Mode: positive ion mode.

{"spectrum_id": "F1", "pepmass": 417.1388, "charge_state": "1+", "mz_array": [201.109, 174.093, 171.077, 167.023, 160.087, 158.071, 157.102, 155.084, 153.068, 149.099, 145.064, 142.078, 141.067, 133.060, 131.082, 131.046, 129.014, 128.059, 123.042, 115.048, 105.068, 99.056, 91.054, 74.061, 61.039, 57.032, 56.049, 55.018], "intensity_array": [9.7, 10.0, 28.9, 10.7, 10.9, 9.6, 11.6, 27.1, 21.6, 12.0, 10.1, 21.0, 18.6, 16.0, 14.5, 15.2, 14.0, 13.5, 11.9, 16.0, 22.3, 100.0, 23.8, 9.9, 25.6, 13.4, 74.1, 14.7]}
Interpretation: By mass alone: 115.048 C4H7N2O2+, 99.056 C4H7N2O+, 74.061 C3H8NO+, 57.032 C3H5O+, 56.049 C3H6N+, 55.018 C3H3O+. Eluted at 56 s.

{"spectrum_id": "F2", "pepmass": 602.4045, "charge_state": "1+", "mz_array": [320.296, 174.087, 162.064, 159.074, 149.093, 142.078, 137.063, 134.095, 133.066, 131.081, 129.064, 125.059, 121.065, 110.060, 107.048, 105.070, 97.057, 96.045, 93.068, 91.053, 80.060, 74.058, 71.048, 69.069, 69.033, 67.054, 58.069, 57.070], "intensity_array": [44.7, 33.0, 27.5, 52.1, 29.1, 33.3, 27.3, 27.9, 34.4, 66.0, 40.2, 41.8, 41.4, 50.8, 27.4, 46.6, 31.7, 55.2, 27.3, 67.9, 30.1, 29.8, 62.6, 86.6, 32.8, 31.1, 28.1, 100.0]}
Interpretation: By mass alone: 105.070 C8H9+, 69.069 C5H9+, 67.054 C5H7+, 57.070 C4H9+. Eluted at 182 s.

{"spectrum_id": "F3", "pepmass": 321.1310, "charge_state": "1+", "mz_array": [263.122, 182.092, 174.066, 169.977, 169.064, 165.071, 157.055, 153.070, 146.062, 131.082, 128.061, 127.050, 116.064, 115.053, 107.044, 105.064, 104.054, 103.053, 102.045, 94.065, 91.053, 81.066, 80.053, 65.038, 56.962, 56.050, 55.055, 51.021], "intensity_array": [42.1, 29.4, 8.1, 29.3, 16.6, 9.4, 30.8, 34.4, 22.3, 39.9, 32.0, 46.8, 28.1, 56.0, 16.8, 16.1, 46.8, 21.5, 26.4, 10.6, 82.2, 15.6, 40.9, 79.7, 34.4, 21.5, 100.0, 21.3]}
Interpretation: By mass alone: 105.064 C3H9N2O2+, 94.065 C6H8N+, 56.050 C3H6N+, 55.055 C4H7+. Eluted at 79 s.

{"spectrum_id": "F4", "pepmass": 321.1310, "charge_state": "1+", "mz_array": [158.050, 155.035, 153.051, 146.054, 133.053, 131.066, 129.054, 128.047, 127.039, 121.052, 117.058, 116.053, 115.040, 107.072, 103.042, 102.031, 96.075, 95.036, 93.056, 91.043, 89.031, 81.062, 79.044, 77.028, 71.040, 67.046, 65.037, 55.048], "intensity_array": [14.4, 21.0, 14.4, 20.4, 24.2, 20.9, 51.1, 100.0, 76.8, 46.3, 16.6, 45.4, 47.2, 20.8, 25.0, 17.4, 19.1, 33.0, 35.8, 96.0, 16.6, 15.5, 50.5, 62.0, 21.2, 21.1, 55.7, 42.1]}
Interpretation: Ion formula C17H21O6+; adduct and structure open. A better scan would help confirm this. Some main peaks are unassigned, so the spectrum may be mixed. Eluted at 101 s.

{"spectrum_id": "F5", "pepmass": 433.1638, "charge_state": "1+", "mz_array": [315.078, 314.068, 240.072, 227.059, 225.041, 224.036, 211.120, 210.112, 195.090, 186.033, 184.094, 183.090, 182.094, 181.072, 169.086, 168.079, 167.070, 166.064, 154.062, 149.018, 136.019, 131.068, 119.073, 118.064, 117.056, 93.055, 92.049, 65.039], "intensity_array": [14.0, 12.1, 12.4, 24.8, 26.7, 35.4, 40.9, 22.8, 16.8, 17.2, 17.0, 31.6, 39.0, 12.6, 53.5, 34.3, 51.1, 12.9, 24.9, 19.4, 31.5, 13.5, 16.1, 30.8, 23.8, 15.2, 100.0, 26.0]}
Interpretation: By mass alone: 65.039 C5H5+. Eluted at 174 s.

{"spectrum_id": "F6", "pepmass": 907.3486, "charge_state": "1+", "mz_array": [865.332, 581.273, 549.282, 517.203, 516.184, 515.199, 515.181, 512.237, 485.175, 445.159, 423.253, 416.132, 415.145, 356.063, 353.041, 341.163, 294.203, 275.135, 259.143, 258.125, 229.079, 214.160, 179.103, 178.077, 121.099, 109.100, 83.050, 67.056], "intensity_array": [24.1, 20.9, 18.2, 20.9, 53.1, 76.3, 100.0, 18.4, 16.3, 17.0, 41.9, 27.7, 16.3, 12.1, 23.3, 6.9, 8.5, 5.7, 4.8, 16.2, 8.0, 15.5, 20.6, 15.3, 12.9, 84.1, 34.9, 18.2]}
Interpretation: Precursor loses C2H2O to 865.332. By mass alone: 67.056 C5H7+. Eluted at 185 s.

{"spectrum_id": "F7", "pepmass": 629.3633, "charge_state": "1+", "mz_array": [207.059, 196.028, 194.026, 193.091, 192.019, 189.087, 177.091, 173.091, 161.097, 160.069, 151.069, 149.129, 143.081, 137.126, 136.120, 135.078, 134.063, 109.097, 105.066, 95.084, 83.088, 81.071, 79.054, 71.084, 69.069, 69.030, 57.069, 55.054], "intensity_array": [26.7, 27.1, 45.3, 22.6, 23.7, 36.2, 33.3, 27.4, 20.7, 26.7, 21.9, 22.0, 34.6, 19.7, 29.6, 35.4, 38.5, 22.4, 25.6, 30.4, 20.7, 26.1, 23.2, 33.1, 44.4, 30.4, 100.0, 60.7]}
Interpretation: By mass alone: 81.071 C6H9+, 71.084 C5H11+, 69.069 C5H9+, 57.069 C4H9+, 55.054 C4H7+. Eluted at 175 s.

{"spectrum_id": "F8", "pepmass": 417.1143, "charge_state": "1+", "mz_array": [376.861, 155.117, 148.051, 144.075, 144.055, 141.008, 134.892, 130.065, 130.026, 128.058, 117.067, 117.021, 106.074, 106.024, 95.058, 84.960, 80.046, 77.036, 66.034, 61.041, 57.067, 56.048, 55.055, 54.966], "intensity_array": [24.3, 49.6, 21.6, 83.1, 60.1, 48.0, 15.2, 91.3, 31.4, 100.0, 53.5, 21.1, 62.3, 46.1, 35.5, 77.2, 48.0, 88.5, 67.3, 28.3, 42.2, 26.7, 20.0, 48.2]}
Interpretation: By mass alone: 144.075 C5H10N3O2+, 130.065 C9H8N+, 66.034 C4H4N+, 56.048 C3H6N+, 55.055 C4H7+. Possible markers: 130.065 (indole methylene). Eluted at 84 s.

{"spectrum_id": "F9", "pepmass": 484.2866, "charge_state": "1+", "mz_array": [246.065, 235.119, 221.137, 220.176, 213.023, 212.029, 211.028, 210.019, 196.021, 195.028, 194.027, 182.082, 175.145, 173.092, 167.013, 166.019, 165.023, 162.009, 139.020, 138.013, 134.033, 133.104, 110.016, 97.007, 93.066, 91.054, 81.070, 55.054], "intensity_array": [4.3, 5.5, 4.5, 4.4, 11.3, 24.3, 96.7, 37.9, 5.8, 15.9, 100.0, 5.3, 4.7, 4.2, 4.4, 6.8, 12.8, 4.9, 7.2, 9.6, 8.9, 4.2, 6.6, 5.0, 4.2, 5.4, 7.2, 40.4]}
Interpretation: By mass alone: 81.070 C6H9+, 55.054 C4H7+. Eluted at 177 s.

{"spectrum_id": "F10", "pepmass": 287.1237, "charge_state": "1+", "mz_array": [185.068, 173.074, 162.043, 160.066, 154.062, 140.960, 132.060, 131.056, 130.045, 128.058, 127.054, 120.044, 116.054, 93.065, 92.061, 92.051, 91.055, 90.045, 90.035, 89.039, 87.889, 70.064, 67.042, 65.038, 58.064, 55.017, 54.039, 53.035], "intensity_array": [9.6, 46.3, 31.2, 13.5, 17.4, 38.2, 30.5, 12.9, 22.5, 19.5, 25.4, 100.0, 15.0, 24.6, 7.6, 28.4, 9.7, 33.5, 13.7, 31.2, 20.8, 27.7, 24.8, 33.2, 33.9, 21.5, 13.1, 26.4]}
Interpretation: By mass alone: 127.054 C10H7+, 91.055 C7H7+, 89.039 C7H5+, 70.064 C4H8N+, 58.064 C3H8N+, 55.017 C3H3O+. Possible markers: 70.064 (proline immonium). Eluted at 81 s.

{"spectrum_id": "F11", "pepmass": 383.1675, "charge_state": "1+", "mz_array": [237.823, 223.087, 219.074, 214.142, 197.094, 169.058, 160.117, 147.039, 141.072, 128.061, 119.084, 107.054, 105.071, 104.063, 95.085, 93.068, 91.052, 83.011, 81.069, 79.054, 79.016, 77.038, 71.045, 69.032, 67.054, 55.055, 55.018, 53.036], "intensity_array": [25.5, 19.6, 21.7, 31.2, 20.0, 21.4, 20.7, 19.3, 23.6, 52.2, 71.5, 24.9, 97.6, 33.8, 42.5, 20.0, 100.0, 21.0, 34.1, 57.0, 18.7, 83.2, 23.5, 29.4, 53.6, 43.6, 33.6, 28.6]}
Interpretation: By mass alone: 95.085 C7H11+, 79.054 C6H7+, 55.055 C4H7+, 55.018 C3H3O+. Eluted at 88 s.

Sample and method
Source: Antarctic bacteria
Acquired on: Agilent QTOF
Study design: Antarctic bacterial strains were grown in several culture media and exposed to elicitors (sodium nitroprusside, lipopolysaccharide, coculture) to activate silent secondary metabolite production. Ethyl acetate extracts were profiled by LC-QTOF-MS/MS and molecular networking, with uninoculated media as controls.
Treatment: lipopolysaccharide (LPS)
Medium: ES
Title: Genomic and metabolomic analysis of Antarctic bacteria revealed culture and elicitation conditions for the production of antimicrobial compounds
Keywords: Metabolome, Antarctic, Bacteria
